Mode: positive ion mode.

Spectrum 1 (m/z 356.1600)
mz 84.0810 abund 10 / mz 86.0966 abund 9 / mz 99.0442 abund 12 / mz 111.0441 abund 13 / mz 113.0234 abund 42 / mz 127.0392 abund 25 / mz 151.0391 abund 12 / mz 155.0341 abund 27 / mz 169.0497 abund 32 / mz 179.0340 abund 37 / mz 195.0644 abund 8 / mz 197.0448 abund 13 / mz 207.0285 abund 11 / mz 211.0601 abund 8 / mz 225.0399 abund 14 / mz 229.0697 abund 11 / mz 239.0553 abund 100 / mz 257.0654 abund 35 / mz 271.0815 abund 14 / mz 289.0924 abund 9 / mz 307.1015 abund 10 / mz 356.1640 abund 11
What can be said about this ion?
Small ions: 169.0497 C8H9O4+, 155.0341 C7H7O4+, 127.0392 C6H7O3+, 113.0234 C5H5O3+, 111.0441 C6H7O2+, 99.0442 C5H7O2+, 86.0966 C5H12N+, 84.0810 C5H10N+. Observed at 2.7 min.

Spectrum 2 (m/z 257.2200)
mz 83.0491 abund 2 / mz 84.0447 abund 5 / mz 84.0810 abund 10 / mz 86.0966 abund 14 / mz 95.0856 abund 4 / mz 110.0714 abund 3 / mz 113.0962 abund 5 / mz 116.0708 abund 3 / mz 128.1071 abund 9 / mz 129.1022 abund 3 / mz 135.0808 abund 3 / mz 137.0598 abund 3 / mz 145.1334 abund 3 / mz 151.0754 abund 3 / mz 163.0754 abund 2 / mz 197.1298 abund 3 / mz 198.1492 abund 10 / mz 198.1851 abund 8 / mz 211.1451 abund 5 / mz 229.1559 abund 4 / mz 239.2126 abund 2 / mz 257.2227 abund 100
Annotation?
No annotation. Observed at 2.7 min.

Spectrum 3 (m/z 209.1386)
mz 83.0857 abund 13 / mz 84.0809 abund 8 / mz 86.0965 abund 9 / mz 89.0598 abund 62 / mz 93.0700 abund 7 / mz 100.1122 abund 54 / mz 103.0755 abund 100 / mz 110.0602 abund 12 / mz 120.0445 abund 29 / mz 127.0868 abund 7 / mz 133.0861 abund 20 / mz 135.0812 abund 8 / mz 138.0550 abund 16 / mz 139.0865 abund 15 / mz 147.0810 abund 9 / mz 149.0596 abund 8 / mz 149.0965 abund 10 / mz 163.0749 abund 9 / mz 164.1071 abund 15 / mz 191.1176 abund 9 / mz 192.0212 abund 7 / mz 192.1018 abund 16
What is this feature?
Small ions: 164.1071 C10H14NO+, 139.0865 C7H11N2O+, 133.0861 C6H13O3+, 127.0868 C6H11N2O+, 110.0602 C6H8NO+, 103.0755 C5H11O2+, 100.1122 C6H14N+, 89.0598 C4H9O2+, 86.0965 C5H12N+, 84.0809 C5H10N+. Possible markers: 133.0861 (polyethylene glycol unit), 89.0598 (polyethylene glycol unit). Observed at 2.8 min.

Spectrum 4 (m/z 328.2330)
mz 84.0810 abund 5 / mz 89.0599 abund 86 <C4H9O2+> / mz 100.1122 abund 5 / mz 133.0861 abund 70 <C6H13O3+ (loss of C8H21NO4)> / mz 177.1124 abund 27 <C8H17O4+ (loss of C6H17NO3)> / mz 195.1234 abund 6 <C8H19O5+ (loss of C6H15NO2)> / mz 227.1758 abund 12 / mz 239.1490 abund 6 <C10H23O6+ (loss of C4H11NO)> / mz 283.1752 abund 100 <C12H27O7+ (loss of C2H7N)> / mz 311.1208 abund 5
Identity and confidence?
Tentatively CCOCCOCCOCCOCCOCCOCCO (C14H30O7, [M+NH4]+). Class: Organooxygen compounds. Observed at 2.8 min.
Ranked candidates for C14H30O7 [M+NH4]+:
  CCOCCOCCOCCOCCOCCOCCO 0.61
  not listed 0.39

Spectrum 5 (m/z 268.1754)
mz 84.0810 abund 36 / mz 86.0965 abund 26 / mz 100.1121 abund 68 / mz 101.0598 abund 13 <C5H9O2+ (loss of C6H17NO4)> / mz 117.0547 abund 70 <C5H9O3+ (loss of C6H17NO3)> / mz 120.0810 abund 23 / mz 121.0841 abund 14 / mz 127.0392 abund 44 <C6H7O3+ (loss of C5H19NO3)> / mz 129.1024 abund 22 / mz 176.0704 abund 15 / mz 194.1540 abund 21 / mz 206.1174 abund 12 / mz 208.1334 abund 13 / mz 209.1651 abund 34 / mz 223.1182 abund 76 <C9H19O6+ (loss of C2H7N)> / mz 224.1648 abund 13 / mz 227.1756 abund 100 / mz 236.0908 abund 13 / mz 250.1070 abund 45 / mz 250.1452 abund 11 / mz 250.1811 abund 21 / mz 251.1403 abund 15
Which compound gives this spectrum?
Best ion formula, uncertain: C11H26NO6+. This scan alone may not settle the call. Observed at 2.9 min.

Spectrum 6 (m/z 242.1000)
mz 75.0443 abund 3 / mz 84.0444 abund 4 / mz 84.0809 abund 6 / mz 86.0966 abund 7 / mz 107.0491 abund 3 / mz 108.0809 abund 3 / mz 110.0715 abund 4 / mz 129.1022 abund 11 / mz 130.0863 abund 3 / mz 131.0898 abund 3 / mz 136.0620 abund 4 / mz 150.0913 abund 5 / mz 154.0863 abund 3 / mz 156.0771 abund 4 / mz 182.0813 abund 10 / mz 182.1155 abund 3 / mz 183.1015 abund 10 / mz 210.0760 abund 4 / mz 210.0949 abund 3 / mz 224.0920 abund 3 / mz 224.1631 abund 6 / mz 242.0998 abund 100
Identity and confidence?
Best ion formula, uncertain: C9H17NNaO5+. This scan alone may not settle the call. Observed at 2.9 min.

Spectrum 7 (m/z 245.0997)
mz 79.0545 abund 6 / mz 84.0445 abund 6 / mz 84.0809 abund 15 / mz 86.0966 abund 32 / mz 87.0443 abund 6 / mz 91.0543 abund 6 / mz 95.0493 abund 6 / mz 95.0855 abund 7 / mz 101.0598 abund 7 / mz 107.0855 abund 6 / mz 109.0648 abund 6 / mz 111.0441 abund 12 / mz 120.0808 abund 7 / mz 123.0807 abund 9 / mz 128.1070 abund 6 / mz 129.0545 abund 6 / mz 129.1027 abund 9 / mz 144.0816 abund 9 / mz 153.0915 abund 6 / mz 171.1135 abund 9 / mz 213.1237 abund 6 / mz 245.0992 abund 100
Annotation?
Candidate ion formulas, none certain: C7H13N6O4+ (63% of fragment height). Small ions: 129.1027 C6H13N2O+, 120.0808 C8H10N+, 109.0648 C7H9O+, 107.0855 C8H11+, 101.0598 C5H9O2+, 95.0855 C7H11+, 95.0493 C6H7O+, 91.0543 C7H7+, 87.0443 C4H7O2+, 86.0966 C5H12N+, 84.0809 C5H10N+, 84.0445 C4H6NO+, 79.0545 C6H7+. Possible markers: 120.0808 (phenylalanine immonium), 91.0543 (benzyl or tropylium), 86.0966 (leucine or isoleucine immonium). Observed at 2.9 min.

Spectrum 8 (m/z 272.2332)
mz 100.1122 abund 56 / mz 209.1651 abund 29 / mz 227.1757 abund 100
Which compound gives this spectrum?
Candidate ion formulas, none certain: C14H30N3O2+ (100% of fragment height). The first would be C14H29N3O2 as [M+H]+. Assuming C14H30N3O2+: fragments: 227.1757 C12H23N2O2+, 209.1651 C12H21N2O+, 100.1122 C6H14N+. Mass differences fit C2H7N to 227.1757. Observed at 2.9 min.

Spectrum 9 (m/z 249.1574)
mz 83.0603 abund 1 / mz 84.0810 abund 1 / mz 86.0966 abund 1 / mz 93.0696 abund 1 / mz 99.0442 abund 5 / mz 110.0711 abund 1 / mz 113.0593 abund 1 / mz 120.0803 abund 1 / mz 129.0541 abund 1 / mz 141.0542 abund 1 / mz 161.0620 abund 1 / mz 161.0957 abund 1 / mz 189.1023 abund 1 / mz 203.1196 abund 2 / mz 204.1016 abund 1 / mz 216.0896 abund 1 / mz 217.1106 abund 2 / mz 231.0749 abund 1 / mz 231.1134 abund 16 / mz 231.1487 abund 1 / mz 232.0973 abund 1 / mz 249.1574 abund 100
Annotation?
Best ion formula, uncertain: C12H22N2NaO2+. Another ion of the same compound would help confirm this. Observed at 2.9 min.

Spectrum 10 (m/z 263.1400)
mz 81.0337 abund 3 <C5H5O+ (loss of C9H14N2O2)> / mz 84.0809 abund 5 <C5H10N+ (loss of C9H9NO3)> / mz 86.0966 abund 5 <C5H12N+ (loss of C9H7NO3)> / mz 104.0530 abund 9 / mz 111.0442 abund 6 <C6H7O2+ (loss of C8H12N2O)> / mz 115.0391 abund 5 <C5H7O3+ (loss of C9H12N2)> / mz 121.0286 abund 8 <C7H5O2+ (loss of C7H14N2O)> / mz 129.0549 abund 3 <C6H9O3+ (loss of C8H10N2)> / mz 129.1023 abund 4 <C6H13N2O+ (loss of C8H6O2)> / mz 137.0600 abund 6 <C8H9O2+ (loss of C6H10N2O)> / mz 153.0547 abund 3 <C8H9O3+ (loss of C6H10N2)> / mz 158.0966 abund 7 <C11H12N+ (loss of C3H7NO3)> / mz 171.0656 abund 4 / mz 174.0916 abund 3 <C11H12NO+ (loss of C3H7NO2)> / mz 213.1024 abund 15 <C13H13N2O+ (loss of CH6O2)> / mz 216.1027 abund 7 <C13H14NO2+ (loss of CH5NO)> / mz 217.1372 abund 3 / mz 231.0778 abund 3 / mz 231.1130 abund 12 <C13H15N2O2+ (loss of CH4O)> / mz 245.0573 abund 3 / mz 245.1293 abund 20 <C14H17N2O2+ (loss of H2O)> / mz 263.1404 abund 100 <C14H19N2O3+ (precursor)>
Best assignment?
Best ion formula, uncertain: C14H19N2O3+. This scan alone may not settle the call. Observed at 2.9 min.

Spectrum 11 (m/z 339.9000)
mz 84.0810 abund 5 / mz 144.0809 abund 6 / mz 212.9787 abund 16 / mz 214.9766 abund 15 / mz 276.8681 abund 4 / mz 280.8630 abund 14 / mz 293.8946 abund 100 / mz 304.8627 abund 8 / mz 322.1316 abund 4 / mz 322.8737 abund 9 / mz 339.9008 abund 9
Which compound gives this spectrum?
Likely inorganic or metal-containing ion. Observed at 3.0 min.

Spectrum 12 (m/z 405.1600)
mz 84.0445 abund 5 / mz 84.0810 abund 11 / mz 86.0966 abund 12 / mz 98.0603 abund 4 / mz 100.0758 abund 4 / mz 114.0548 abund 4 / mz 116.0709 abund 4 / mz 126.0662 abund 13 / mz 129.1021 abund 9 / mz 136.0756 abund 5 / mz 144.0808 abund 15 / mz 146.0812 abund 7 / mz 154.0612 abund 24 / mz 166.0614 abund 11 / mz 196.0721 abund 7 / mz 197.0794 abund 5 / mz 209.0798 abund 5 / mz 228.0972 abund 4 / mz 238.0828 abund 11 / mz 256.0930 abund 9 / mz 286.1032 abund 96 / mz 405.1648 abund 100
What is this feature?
Small ions: 154.0612 C6H8N3O2+, 146.0812 C6H12NO3+, 144.0808 C10H10N+, 129.1021 C6H13N2O+, 126.0662 C5H8N3O+, 86.0966 C5H12N+, 84.0810 C5H10N+, 84.0445 C4H6NO+. Observed at 3.0 min.

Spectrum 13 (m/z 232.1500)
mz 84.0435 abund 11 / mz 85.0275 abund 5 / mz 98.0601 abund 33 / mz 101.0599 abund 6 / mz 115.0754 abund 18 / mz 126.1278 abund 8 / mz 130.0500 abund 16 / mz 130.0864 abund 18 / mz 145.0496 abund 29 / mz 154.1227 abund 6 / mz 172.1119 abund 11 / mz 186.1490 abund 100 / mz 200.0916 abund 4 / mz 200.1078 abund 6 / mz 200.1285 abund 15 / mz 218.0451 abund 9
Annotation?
Not annotated. Observed at 3.0 min.

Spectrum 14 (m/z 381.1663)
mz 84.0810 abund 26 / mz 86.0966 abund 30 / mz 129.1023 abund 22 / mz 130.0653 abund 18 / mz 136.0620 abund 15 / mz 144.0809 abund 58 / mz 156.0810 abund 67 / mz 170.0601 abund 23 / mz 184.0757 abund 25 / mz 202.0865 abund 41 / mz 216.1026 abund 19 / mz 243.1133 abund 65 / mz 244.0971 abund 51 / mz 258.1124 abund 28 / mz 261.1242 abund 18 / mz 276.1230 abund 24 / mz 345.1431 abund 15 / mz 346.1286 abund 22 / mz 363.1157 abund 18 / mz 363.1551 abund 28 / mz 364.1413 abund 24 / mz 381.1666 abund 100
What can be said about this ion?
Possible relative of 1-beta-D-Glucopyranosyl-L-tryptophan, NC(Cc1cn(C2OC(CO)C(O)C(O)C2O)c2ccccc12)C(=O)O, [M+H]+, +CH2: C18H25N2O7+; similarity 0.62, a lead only. Candidate ion formulas, none certain: C18H25N2O7+ (88% of fragment height). The first would be C18H24N2O7 as [M+H]+. Assuming C18H25N2O7+: assigned ions: 363.1551 C18H23N2O6+, 346.1286 C18H20NO6+, 276.1230 C15H18NO4+, 261.1242 C14H17N2O3+, 258.1124 C15H16NO3+, 244.0971 C14H14NO3+, 243.1133 C14H15N2O2+, 216.1026 C13H14NO2+, 202.0865 C12H12NO2+, 184.0757 C12H10NO+, 170.0601 C11H8NO+, 156.0810 C11H10N+, 144.0809 C10H10N+, 130.0653 C9H8N+, 129.1023 C6H13N2O+, 86.0966 C5H12N+, 84.0810 C5H10N+. Mass differences fit H2O to 363.1551, H2O + NH3 to 346.1286. Observed at 3.0 min.

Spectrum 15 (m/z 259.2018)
mz 83.0858 abund 4 <C6H11+ (loss of C7H16N2O3)> / mz 86.0966 abund 4 <C5H12N+ (loss of C8H15NO3)> / mz 100.1121 abund 86 <C6H14N+ (loss of C7H13NO3)> / mz 101.0599 abund 5 <C5H9O2+ (loss of C8H18N2O)> / mz 111.0442 abund 10 <C6H7O2+ (loss of C7H20N2O)> / mz 117.1387 abund 7 <C6H17N2+ (loss of C7H10O3)> / mz 123.0917 abund 15 <C7H11N2+ (loss of C6H16O3)> / mz 129.0547 abund 6 <C6H9O3+ (loss of C7H18N2)> / mz 147.0654 abund 5 / mz 156.0720 abund 4 / mz 209.1651 abund 19 <C12H21N2O+ (loss of CH6O2)> / mz 210.1492 abund 5 <C12H20NO2+ (loss of CH7NO)> / mz 227.1755 abund 10 <C12H23N2O2+ (loss of CH4O)> / mz 259.2021 abund 100 <C13H27N2O3+ (precursor)>
Annotation?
Tentatively 7-(6-aminohexylamino)-7-oxoheptanoic acid, NCCCCCCNC(=O)CCCCCC(=O)O (C13H26N2O3, [M+H]+). Observed at 3.1 min.
Ranked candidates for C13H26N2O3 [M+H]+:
  7-(6-aminohexylamino)-7-oxoheptanoic acid, NCCCCCCNC(=O)CCCCCC(=O)O 0.53
  methyl 6-(6-aminohexylamino)-6-oxohexanoate, COC(=O)CCCCC(=O)NCCCCCCN 0.07
  not listed 0.40

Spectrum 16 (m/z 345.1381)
mz 84.0810 abund 5 <C5H10N+> / mz 86.0966 abund 8 <C5H12N+> / mz 117.0574 abund 6 / mz 125.0168 abund 8 <C5H5N2S+> / mz 127.0324 abund 7 <C5H7N2S+> / mz 148.0216 abund 7 <C8H6NS+ (loss of C9H15N3O2)> / mz 209.0950 abund 36 <C13H11N3+•> / mz 242.0749 abund 100 <C13H12N3S+ (loss of C4H9NO2)> / mz 301.1480 abund 52 <C16H21N4S+ (loss of CO2)> / mz 345.1411 abund 14 <C17H21N4O2S+ (precursor)>
Annotation?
Best ion formula, uncertain: C17H21N4O2S+. Observed at 3.1 min.
Ranked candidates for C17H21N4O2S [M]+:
  C[N+](C)(C)C(Cc1cnc(Sc2c[nH]c3ccccc23)[nH]1)C(=O)O (in silico) 0.15
  not listed 0.85

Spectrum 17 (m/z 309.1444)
mz 84.0809 abund 14 <C5H10N+> / mz 86.0966 abund 18 <C5H12N+> / mz 113.0597 abund 25 <C6H9O2+ (loss of C9H12N2O3)> / mz 129.1023 abund 10 <C6H13N2O+ (loss of C9H8O4)> / mz 131.0705 abund 8 <C6H11O3+ (loss of C9H10N2O2)> / mz 135.0474 abund 49 / mz 151.0617 abund 16 / mz 161.0630 abund 8 / mz 171.0224 abund 15 / mz 202.1231 abund 7 <C13H16NO+ (loss of C2H5NO4)> / mz 230.1180 abund 10 <C14H16NO2+ (loss of CH5NO3)> / mz 247.1443 abund 17 <C14H19N2O2+ (loss of CH2O3)> / mz 248.1286 abund 8 <C14H18NO3+ (loss of CH3NO2)> / mz 259.1085 abund 7 <C14H15N2O3+ (loss of CH6O2)> / mz 263.1381 abund 9 / mz 265.1546 abund 26 <C14H21N2O3+ (loss of CO2)> / mz 273.1223 abund 8 / mz 277.1184 abund 17 <C14H17N2O4+ (loss of CH4O)> / mz 291.0972 abund 8 / mz 291.1331 abund 28 / mz 292.1186 abund 9 <C15H18NO5+ (loss of NH3)> / mz 309.1439 abund 100 <C15H21N2O5+ (precursor)>
Best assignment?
Likely formula C15H20N2O5 ([M+H]+, ion C15H21N2O5+). This scan alone may not settle the call. Observed at 3.1 min.

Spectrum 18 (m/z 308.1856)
mz 84.0444 abund 2 <C4H6NO+> / mz 84.0810 abund 4 <C5H10N+> / mz 86.0966 abund 6 <C5H12N+> / mz 101.0599 abund 1 <C5H9O2+> / mz 110.0713 abund 1 / mz 115.0869 abund 1 / mz 120.0809 abund 3 <C8H10N+ (loss of C9H16O4)> / mz 129.1022 abund 3 / mz 136.0758 abund 1 <C8H10NO+ (loss of C9H16O3)> / mz 138.1276 abund 1 <C9H16N+ (loss of C8H10O4)> / mz 143.1181 abund 1 / mz 150.0550 abund 1 <C8H8NO2+ (loss of C9H18O2)> / mz 152.0709 abund 1 <C8H10NO2+ (loss of C9H16O2)> / mz 166.0864 abund 2 <C9H12NO2+ (loss of C8H14O2)> / mz 248.1620 abund 1 / mz 262.1805 abund 1 <C16H24NO2+ (loss of CH2O2)> / mz 276.1478 abund 1 / mz 290.0998 abund 2 / mz 290.1412 abund 2 / mz 290.1753 abund 3 <C17H24NO3+ (loss of H2O)> / mz 291.1332 abund 1 / mz 308.1855 abund 100 <C17H26NO4+ (precursor)>
Annotation?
Best ion formula, uncertain: C17H26NO4+. Observed at 3.1 min.

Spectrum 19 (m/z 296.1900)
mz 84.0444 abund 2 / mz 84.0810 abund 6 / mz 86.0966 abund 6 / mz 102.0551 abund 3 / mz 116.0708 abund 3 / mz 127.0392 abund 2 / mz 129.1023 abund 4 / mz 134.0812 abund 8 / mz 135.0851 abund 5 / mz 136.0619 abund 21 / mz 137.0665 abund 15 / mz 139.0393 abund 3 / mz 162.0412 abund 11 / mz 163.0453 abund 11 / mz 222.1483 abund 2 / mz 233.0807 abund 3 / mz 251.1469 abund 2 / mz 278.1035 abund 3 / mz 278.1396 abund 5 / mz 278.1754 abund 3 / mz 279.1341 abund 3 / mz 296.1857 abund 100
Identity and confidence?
Small ions: 136.0619 C5H6N5+, 134.0812 C5H12NO3+, 86.0966 C5H12N+, 84.0810 C5H10N+, 84.0444 C4H6NO+. Possible markers: 136.0619 (protonated adenine), 86.0966 (leucine or isoleucine immonium), 84.0810 (lysine or pipecolate immonium). Observed at 3.1 min.

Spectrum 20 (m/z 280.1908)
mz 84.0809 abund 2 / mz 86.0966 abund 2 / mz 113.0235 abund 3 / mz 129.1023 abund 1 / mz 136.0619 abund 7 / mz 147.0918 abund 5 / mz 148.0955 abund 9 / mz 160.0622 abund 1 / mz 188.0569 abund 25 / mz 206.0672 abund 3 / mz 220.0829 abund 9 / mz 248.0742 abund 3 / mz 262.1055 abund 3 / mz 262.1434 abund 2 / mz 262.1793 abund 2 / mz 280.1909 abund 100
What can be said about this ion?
Best ion formula, uncertain: C16H26NO3+. This scan alone may not settle the call. Observed at 3.1 min.

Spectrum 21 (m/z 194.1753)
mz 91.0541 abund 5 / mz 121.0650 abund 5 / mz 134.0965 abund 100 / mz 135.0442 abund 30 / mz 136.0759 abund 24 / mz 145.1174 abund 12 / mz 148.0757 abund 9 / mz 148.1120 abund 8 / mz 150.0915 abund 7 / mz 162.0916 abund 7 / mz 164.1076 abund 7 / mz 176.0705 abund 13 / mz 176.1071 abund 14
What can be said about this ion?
No annotation. Observed at 3.1 min.

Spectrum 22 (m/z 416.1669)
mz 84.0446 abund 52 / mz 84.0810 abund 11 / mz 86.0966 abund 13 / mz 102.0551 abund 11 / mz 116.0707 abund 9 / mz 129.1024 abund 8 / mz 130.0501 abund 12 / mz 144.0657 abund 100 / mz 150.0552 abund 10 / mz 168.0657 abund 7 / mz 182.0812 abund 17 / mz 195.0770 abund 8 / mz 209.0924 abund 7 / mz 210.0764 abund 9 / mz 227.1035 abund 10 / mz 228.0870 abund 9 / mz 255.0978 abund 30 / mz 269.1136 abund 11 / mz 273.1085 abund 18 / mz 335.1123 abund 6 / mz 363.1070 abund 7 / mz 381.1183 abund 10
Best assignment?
Candidate ion formulas, none certain: C17H26N3O9+ (96% of fragment height). The first would be C17H25N3O9 as [M+H]+. Assuming C17H26N3O9+: fragment formulas: 273.1085 C11H17N2O6+, 269.1136 C12H17N2O5+, 255.0978 C11H15N2O5+, 228.0870 C10H14NO5+, 227.1035 C10H15N2O4+, 210.0764 C10H12NO4+, 209.0924 C10H13N2O3+, 195.0770 C9H11N2O3+, 182.0812 C9H12NO3+, 168.0657 C8H10NO3+, 150.0552 C8H8NO2+, 144.0657 C6H10NO3+, 130.0501 C5H8NO3+, 129.1024 C6H13N2O+, 116.0707 C5H10NO2+, 102.0551 C4H8NO2+, 86.0966 C5H12N+, 84.0810 C5H10N+, 84.0446 C4H6NO+. Observed at 3.2 min.

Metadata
Source given for the study: environmental samples
Acquired on: Q Exactive
Preparation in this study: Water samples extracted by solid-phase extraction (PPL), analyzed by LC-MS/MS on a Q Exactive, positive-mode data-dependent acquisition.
Extract: solid-phase extraction (PPL)
Material: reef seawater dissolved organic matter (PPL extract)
Setting: coral reef, Moorea
Project: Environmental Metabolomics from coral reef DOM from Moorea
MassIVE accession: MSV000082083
